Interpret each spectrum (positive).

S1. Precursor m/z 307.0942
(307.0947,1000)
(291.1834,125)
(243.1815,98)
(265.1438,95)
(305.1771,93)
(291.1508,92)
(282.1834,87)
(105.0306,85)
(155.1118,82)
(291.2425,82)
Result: Ion formula probably C17H16NaO4+. This ion alone may not settle the call. Retention time: 5.0 min.

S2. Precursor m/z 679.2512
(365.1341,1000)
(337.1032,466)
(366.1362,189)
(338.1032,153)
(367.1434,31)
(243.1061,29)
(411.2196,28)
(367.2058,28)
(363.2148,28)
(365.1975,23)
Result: Ion formula probably C38H40NaO10+. This ion alone may not settle the call. Confidence 0.56. Retention time: 5.5 min.

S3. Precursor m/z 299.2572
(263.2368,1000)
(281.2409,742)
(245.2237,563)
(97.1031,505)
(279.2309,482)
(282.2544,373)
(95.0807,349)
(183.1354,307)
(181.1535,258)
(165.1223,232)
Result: Precursor loses 2 H2O to 263.2368. Formula: undetermined. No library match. Retention time: 5.6 min.

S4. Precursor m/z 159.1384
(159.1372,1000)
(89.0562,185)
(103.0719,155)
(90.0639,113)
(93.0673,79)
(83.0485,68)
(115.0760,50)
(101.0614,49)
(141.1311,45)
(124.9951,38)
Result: The ion is C9H19O2+. This scan alone may not settle the call. Retention time: 5.1 min.

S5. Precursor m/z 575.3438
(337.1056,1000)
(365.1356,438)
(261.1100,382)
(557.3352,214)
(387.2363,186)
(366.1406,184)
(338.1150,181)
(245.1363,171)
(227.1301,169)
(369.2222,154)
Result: Precursor loses H2O to 557.3352. Ion formula probably C29H51O11+. This scan alone may not settle the call. Some main peaks are unassigned, so the spectrum may be mixed. Retention time: 5.2 min.

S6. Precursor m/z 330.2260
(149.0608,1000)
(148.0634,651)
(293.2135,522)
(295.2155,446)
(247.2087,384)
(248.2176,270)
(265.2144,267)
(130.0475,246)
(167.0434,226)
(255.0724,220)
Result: Ion formula probably C17H32NO5+. Some main peaks are unassigned, so the spectrum may be mixed. Retention time: 5.2 min.

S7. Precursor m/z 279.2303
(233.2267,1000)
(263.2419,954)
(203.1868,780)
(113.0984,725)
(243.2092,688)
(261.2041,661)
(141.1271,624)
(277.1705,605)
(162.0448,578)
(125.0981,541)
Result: Precursor loses 2 H2O to 243.2092, CH2O2 to 233.2267. Formula: undetermined. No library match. Retention time: 5.4 min.

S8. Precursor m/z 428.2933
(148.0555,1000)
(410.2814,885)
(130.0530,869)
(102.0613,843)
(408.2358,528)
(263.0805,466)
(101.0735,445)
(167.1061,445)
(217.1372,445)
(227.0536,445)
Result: Precursor loses H2O to 410.2814. Formula: undetermined. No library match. Retention time: 5.2 min.

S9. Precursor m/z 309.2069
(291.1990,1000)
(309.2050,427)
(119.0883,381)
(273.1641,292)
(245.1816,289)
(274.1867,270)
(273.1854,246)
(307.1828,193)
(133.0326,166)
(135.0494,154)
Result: Precursor loses H2O to 291.1990, 2 H2O to 273.1854. Ion formula probably C18H29O4+. This scan alone may not settle the call. Some main peaks are unassigned, so the spectrum may be mixed. Retention time: 5.2 min.

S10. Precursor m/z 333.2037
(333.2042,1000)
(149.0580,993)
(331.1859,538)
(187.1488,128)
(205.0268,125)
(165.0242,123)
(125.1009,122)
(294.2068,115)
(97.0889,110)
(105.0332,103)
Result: Precursor loses C6H10O4 to 187.1488. Ion formula probably C20H29O4+. This scan alone may not settle the call. Some main peaks are unassigned, so the spectrum may be mixed. Retention time: 5.3 min.

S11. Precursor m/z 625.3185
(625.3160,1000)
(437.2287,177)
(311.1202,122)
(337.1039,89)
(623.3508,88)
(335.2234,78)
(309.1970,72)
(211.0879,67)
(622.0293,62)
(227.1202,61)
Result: Ion formula probably C30H50NaO12+. Retention time: 5.2 min.

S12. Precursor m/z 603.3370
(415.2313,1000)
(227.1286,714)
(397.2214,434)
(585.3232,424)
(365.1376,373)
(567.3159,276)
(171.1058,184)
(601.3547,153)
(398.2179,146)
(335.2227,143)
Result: Precursor loses 2 H2O to 567.3159. Ion formula probably C30H51O12+. Retention time: 5.2 min.

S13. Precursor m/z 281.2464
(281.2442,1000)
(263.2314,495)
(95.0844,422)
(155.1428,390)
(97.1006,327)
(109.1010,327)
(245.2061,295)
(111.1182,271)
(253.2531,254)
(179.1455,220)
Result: Precursor loses CO to 253.2531. Ion formula probably C18H33O2+. Retention time: 5.6 min.

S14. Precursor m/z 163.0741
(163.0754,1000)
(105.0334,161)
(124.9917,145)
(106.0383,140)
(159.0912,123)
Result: The ion is C10H11O2+. This scan alone may not settle the call. Retention time: 5.3 min.

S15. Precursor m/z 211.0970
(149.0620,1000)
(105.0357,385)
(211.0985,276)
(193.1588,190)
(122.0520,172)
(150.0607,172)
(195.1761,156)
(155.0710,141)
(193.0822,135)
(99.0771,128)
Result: The ion is C11H15O4+. This scan alone may not settle the call. Some main peaks are unassigned, so the spectrum may be mixed. Retention time: 4.9 min.

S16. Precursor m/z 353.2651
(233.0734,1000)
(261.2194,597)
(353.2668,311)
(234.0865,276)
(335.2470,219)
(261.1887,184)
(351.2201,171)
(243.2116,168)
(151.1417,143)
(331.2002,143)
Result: The ion is C21H37O4+. This scan alone may not settle the call. Retention time: 5.6 min.

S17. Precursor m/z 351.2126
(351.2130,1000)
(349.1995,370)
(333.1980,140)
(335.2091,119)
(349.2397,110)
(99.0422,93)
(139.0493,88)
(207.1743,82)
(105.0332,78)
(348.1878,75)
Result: Ion formula probably C20H31O5+. This scan alone may not settle the call. Retention time: 5.0 min.

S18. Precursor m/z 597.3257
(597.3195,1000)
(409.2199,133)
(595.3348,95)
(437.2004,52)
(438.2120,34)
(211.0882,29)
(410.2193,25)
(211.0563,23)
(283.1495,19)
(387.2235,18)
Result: Ion formula probably C29H50NaO11+. Retention time: 5.1 min.

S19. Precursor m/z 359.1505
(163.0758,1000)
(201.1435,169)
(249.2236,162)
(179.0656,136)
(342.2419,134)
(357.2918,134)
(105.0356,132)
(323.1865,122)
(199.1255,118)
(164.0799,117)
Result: The ion is C20H23O6+. This scan alone may not settle the call. Retention time: 5.1 min.

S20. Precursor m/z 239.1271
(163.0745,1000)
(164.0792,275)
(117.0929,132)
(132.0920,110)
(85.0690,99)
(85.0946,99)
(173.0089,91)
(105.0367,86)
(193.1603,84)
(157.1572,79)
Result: Ion formula probably C13H19O4+. Confidence 0.59. Retention time: 5.0 min.
Ranked candidates for C13H18O4 [M+H]+: 7% 1-(2-hydroxypropoxy)propan-2-yl benzoate, CC(O)COCC(C)OC(=O)c1ccccc1 | 4% 1-(1-hydroxypropan-2-yloxy)propan-2-yl benzoate, CC(CO)OCC(C)OC(=O)c1ccccc1 | 89% not listed

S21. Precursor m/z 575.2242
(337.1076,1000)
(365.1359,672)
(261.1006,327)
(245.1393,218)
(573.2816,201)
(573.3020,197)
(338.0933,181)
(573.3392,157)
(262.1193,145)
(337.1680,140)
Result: C31H36NaO9+; most likely C31H36O9 as [M+Na]+. No structure assigned. This scan alone may not settle the call. Confidence 0.72. Retention time: 5.1 min.

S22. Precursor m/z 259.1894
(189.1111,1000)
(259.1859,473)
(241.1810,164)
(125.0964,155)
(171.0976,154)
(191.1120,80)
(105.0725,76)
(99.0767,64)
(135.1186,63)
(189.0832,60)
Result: Precursor loses H2O to 241.1810. Ion formula probably C14H27O4+. This scan alone may not settle the call. Confidence 0.71. Retention time: 5.5 min.
Ranked candidates for C14H26O4 [M+H]+: 17% 9-oxo-9-pentoxynonanoic acid, CCCCCOC(=O)CCCCCCCC(=O)O | 3% 9-oxo-9-pentan-2-yloxynonanoic acid, CCCC(C)OC(=O)CCCCCCCC(=O)O | 80% not listed

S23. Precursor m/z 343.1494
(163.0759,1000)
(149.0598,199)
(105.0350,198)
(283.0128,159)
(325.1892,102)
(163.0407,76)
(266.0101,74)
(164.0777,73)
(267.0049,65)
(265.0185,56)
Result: [M+H]+ of C20H22O5; a weak lead is Di(propylene glycol) dibenzoate, CC(COCC(C)OC(=O)c1ccccc1)OC(=O)c1ccccc1 or something close to it. This scan alone may not settle the call. Confidence 0.59. Retention time: 5.4 min.
Ranked candidates for C20H22O5 [M+H]+: 28% Di(propylene glycol) dibenzoate, CC(COCC(C)OC(=O)c1ccccc1)OC(=O)c1ccccc1 | 19% 2-(2-benzoyloxypropoxy)propyl benzoate, CC(COC(=O)c1ccccc1)OCC(C)OC(=O)c1ccccc1 | 7% 3-(3-benzoyloxypropoxy)propyl benzoate, O=C(OCCCOCCCOC(=O)c1ccccc1)c1ccccc1 | 3% 3-(2-benzoyloxypropoxy)propyl benzoate, CC(COCCCOC(=O)c1ccccc1)OC(=O)c1ccccc1 | 43% not listed

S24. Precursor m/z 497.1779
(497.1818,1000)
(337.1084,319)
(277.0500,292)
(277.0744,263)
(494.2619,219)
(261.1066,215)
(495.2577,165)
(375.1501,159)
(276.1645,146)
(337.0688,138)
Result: Ion formula probably C25H30NaO9+. This scan alone may not settle the call. Retention time: 5.2 min.

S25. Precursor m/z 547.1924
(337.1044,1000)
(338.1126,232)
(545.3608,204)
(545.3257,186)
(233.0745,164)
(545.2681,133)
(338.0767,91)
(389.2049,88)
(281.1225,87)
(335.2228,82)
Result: Formula: undetermined. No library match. Retention time: 5.2 min.

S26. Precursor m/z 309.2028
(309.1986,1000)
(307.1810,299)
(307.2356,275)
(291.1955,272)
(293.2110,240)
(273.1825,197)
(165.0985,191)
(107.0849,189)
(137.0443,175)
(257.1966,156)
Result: Precursor loses H2O to 291.1955, 2 H2O to 273.1825. Formula: undetermined. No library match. Retention time: 5.2 min.

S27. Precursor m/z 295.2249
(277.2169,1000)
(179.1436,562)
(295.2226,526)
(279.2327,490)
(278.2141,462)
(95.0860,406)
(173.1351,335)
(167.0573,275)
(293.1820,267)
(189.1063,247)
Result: Precursor loses H2O to 277.2169. Fragments with one fitting formula: 95.0860 C7H11+. Formula candidates: C18H31O3+, score 0.75. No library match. Retention time: 5.1 min.

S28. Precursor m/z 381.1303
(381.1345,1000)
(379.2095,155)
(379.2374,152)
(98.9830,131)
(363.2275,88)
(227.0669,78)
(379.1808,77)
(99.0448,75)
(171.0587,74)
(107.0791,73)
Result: Ion formula probably C20H22NaO6+. This ion alone may not settle the call. Retention time: 5.3 min.

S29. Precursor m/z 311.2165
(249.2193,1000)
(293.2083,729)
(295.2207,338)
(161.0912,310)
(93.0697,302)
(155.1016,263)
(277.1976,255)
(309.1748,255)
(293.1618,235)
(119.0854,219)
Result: Precursor loses H2O to 293.2083. Formula candidates: C13H31N2O6+, score 0.10. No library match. Retention time: 5.4 min.

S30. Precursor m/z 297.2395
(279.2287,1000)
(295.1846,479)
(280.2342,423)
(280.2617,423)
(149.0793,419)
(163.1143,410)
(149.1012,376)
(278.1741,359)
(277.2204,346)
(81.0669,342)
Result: Precursor loses H2O to 279.2287. Ion formula probably C18H33O3+. This scan alone may not settle the call. Some main peaks are unassigned, so the spectrum may be mixed. Retention time: 5.1 min.

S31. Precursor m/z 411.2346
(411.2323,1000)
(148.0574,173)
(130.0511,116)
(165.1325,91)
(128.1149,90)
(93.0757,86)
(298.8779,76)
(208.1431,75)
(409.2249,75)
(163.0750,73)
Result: The ion is C20H36NaO7+. This ion alone may not settle the call. Retention time: 5.6 min.

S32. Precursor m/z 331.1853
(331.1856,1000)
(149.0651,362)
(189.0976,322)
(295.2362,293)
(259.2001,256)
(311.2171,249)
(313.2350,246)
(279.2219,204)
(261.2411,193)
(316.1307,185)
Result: Ion formula probably C18H28NaO4+. This ion alone may not settle the call. Some main peaks are unassigned, so the spectrum may be mixed. Retention time: 5.2 min.

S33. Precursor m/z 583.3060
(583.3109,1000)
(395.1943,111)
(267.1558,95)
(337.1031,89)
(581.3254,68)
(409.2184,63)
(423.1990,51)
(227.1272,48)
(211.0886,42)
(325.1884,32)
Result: The ion is C28H48NaO11+. This ion alone may not settle the call. Retention time: 4.9 min.

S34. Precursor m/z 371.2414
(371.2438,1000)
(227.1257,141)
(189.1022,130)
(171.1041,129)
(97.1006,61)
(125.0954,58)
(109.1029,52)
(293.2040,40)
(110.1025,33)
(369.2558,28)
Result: Ion formula probably C20H35O6+. This ion alone may not settle the call. Retention time: 5.5 min.

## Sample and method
Organism or sample type: Homo sapiens
MS platform: maXis
Treatment: decomposition of donor body outdoors
Method: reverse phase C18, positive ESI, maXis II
Clinical group: deceased
Material: skin swab
Extract: 80% methanol
Project: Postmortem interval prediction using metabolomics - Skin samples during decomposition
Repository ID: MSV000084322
